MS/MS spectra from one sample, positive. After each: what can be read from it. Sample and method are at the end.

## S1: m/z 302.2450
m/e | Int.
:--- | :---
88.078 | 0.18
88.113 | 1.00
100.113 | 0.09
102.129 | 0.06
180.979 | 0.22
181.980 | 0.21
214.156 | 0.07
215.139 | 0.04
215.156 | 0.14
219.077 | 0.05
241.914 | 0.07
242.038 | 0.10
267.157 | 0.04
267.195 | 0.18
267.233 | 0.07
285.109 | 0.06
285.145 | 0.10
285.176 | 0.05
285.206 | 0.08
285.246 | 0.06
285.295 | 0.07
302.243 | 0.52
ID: By mass alone: 102.129 C6H16N+, 100.113 C6H14N+, 88.113 C5H14N+. No formula scored well. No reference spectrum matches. It comes off at 13.3 min.

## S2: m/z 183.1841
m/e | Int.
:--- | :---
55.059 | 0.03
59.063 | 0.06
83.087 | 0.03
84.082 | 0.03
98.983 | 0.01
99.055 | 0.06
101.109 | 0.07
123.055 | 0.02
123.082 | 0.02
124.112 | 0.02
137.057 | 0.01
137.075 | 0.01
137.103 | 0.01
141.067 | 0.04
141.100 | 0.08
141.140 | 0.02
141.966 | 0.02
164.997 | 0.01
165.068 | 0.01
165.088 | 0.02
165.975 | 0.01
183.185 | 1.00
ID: Tentative composition C11H23N2+. A better scan would help confirm this. It comes off at 14.5 min.

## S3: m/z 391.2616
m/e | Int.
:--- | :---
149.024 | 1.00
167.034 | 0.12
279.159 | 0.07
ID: Ranked ion formulas (unconfirmed): C19H39N2O4S+, score 0.24. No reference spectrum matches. It comes off at 15.9 min.

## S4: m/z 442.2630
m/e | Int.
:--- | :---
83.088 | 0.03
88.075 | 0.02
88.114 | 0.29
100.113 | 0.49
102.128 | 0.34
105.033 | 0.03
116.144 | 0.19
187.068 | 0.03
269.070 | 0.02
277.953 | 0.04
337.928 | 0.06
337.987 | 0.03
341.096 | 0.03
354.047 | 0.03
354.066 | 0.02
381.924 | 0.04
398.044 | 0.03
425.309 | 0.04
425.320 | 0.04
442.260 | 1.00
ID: By mass alone: 116.144 C7H18N+, 102.128 C6H16N+, 100.113 C6H14N+. No formula scored well. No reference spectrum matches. It comes off at 16.4 min.

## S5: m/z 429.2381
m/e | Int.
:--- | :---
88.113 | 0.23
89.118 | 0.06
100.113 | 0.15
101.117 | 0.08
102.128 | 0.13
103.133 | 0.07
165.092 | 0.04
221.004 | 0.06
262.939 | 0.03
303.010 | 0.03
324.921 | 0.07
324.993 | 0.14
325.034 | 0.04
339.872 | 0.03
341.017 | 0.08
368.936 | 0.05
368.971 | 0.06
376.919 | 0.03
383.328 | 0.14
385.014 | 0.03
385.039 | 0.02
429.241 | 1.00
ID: By mass alone: 102.128 C6H16N+, 100.113 C6H14N+, 88.113 C5H14N+. No formula scored well. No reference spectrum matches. It comes off at 17.1 min.

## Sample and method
Sample origin: Homo sapiens
This injection: treatment: peak exercise; material: plasma; method: reversed-phase LC-MS, positive mode, QTOF; clinical group: scleroderma, high risk, borderline pulmonary pressures
Study: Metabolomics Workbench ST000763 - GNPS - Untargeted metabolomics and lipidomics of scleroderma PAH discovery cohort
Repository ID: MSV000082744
